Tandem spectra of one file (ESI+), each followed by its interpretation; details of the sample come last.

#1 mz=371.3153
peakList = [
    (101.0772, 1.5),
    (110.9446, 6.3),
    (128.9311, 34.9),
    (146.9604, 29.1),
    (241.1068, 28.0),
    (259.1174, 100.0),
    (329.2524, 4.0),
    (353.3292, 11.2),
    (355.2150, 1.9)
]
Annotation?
Ion formula C22H43O4+; adduct and structure open. A better scan would help confirm this. Some main peaks are unassigned, so the spectrum may be mixed. Eluted at 33.2 min.

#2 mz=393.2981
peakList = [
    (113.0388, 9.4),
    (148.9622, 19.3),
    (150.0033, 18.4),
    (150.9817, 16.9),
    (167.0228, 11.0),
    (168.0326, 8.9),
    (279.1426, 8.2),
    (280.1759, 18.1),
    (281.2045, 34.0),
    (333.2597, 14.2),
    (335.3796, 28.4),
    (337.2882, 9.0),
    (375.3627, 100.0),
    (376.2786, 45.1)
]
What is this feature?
Ion formula probably C22H42NaO4+. This ion alone may not settle the call. Eluted at 33.4 min.

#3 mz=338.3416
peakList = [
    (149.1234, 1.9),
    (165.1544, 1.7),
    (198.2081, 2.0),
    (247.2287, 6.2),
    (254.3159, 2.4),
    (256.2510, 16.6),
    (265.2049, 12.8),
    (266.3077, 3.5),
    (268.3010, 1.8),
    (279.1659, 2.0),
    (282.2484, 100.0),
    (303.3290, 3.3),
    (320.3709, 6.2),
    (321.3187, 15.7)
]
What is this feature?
Ion formula C22H44NO+; adduct and structure open. A better scan would help confirm this. Some main peaks are unassigned, so the spectrum may be mixed. Eluted at 33.6 min.

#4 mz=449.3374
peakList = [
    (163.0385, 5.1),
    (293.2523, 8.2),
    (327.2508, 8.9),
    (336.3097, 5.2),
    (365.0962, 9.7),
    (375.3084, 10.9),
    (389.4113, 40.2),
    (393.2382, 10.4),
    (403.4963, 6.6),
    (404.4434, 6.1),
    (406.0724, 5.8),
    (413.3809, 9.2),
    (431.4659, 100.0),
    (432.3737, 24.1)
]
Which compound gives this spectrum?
Ion formula probably C26H45N2O4+. A better scan would help confirm this. Some main peaks are unassigned, so the spectrum may be mixed. Eluted at 33.2 min.

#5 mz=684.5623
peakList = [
    (97.1006, 7.3, "C7H13+"),
    (117.0909, 8.4, "C6H13O2+"),
    (128.9536, 12.6),
    (131.0711, 4.5, "C6H11O3+"),
    (133.0859, 100.0),
    (161.9878, 4.3),
    (177.1123, 24.9),
    (230.9240, 4.9),
    (341.0178, 15.2),
    (359.0298, 15.7),
    (432.3288, 4.5),
    (446.9955, 4.2),
    (458.2055, 4.7),
    (465.7630, 4.7)
]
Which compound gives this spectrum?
[M+NH4]+ of C36H74O10; a weak lead is CCCCCCCCCCCCCCCCCCOCCOCCOCCOCCOCCOCCOCCOCCOCCO or something close to it. Class: Organooxygen compounds. Estimated probability 0.60. Eluted at 33.0 min.
Chance of each structure for C36H74O10 [M+NH4]+: CCCCCCCCCCCCCCCCCCOCCOCCOCCOCCOCCOCCOCCOCCOCCO 0.60; not listed 0.40

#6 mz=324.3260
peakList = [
    (95.0853, 10.9, "C7H11+"),
    (97.1010, 17.0, "C7H13+"),
    (109.1010, 9.2, "C8H13+"),
    (111.1168, 10.3, "C8H15+"),
    (114.0913, 10.4, "C6H12NO+"),
    (121.1012, 8.0, "C9H13+"),
    (128.1070, 9.5, "C7H14NO+"),
    (135.1169, 10.9, "C10H15+"),
    (142.1227, 6.8, "C8H16NO+"),
    (149.1325, 11.9, "C11H17+"),
    (163.1481, 6.9, "C12H19+"),
    (289.2892, 21.1, "C21H37+"),
    (307.2994, 18.2, "C21H39O+"),
    (324.3260, 100.0, "precursor")
]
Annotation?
C21H42NO+; most likely C21H41NO as [M+H]+. No structure assigned. Class: Fatty Acyls. Estimated probability 0.94. Eluted at 33.4 min.

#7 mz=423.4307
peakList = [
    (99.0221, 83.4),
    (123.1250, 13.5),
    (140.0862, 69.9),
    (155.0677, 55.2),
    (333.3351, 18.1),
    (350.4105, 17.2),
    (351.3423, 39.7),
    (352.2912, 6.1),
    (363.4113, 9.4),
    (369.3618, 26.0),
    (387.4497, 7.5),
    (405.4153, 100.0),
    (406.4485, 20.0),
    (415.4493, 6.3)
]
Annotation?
Ion formula probably C27H55N2O+. A better scan would help confirm this. Some main peaks are unassigned, so the spectrum may be mixed. Eluted at 33.4 min.

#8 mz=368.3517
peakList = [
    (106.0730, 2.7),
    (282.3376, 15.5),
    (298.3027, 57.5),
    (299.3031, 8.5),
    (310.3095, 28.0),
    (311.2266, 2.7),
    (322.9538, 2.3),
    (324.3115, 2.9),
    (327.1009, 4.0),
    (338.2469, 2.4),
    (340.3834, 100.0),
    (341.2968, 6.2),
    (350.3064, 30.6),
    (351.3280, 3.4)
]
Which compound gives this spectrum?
Ion formula probably C23H46NO2+. Some main peaks are unassigned, so the spectrum may be mixed. Eluted at 33.8 min.

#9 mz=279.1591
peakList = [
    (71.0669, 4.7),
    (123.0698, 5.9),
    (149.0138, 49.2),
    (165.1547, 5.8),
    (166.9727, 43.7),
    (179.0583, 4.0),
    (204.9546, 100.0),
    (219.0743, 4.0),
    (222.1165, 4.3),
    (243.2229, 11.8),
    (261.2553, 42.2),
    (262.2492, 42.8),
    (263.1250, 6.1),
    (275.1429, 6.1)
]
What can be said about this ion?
Ion formula probably C16H23O4+. A better scan would help confirm this. Some main peaks are unassigned, so the spectrum may be mixed. Eluted at 33.7 min.

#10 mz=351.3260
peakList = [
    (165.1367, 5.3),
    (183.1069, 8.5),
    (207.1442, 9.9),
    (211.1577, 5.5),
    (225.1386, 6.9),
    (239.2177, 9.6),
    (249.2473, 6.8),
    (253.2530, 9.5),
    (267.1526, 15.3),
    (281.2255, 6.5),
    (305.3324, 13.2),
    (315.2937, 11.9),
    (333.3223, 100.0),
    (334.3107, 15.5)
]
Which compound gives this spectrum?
Ion formula probably C23H43O2+. A better scan would help confirm this. Some main peaks are unassigned, so the spectrum may be mixed. Eluted at 33.7 min.

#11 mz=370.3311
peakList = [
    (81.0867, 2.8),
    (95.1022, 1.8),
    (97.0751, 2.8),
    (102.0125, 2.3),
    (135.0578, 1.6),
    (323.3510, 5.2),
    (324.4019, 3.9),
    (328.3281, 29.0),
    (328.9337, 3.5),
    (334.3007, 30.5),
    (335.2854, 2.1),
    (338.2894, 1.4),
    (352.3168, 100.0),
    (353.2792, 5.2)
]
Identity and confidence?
Ion formula C22H44NO3+; adduct and structure open. A better scan would help confirm this. Eluted at 33.3 min.

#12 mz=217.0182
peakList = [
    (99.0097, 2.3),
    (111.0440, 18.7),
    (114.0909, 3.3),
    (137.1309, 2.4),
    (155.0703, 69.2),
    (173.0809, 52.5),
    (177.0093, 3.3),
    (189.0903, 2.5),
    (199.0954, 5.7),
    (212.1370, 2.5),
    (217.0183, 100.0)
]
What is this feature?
By mass alone: 111.0440 C6H7O2+. Eluted at 33.0 min.

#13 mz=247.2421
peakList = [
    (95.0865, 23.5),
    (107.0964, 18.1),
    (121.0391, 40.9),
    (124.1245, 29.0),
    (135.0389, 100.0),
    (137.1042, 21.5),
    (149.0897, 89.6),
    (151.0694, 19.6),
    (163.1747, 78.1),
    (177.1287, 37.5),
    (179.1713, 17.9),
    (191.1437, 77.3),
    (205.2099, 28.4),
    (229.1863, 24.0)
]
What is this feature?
Ion formula C18H31+; adduct and structure open. A better scan would help confirm this. Some main peaks are unassigned, so the spectrum may be mixed. Eluted at 33.6 min.

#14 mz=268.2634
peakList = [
    (95.0854, 6.3, "C7H11+"),
    (97.1010, 12.7, "C7H13+"),
    (111.1166, 8.1, "C8H15+"),
    (114.0913, 7.7, "C6H12NO+"),
    (121.1013, 6.1, "C9H13+"),
    (128.1072, 6.4, "C7H14NO+"),
    (135.1170, 8.8, "C10H15+"),
    (149.1326, 8.4),
    (156.1384, 5.1, "C9H18NO+"),
    (163.1484, 6.8),
    (227.9257, 10.2),
    (233.2266, 26.4, "C17H29+"),
    (251.2371, 20.8, "C17H31O+"),
    (268.2636, 100.0, "precursor")
]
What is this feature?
Likely the lipid FA 17:1 amide (C17H33NO, [M+H]+). Estimated probability 0.81. Eluted at 33.7 min.

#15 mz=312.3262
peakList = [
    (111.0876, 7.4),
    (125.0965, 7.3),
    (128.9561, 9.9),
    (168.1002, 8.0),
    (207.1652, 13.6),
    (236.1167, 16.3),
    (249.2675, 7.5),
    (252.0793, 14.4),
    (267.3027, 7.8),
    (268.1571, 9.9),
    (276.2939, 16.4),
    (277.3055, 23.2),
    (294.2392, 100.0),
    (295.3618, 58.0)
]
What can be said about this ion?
Ion formula probably C20H42NO+. A better scan would help confirm this. Some main peaks are unassigned, so the spectrum may be mixed. Eluted at 33.8 min.

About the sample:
Species: Homo sapiens
Instrument: LTQ Orbitrap Velos
This injection: treatment: icMERS-CoV infection; time: 12 hours; method: lipidomics, positive mode; material: Calu-3 2B4 cells
Title: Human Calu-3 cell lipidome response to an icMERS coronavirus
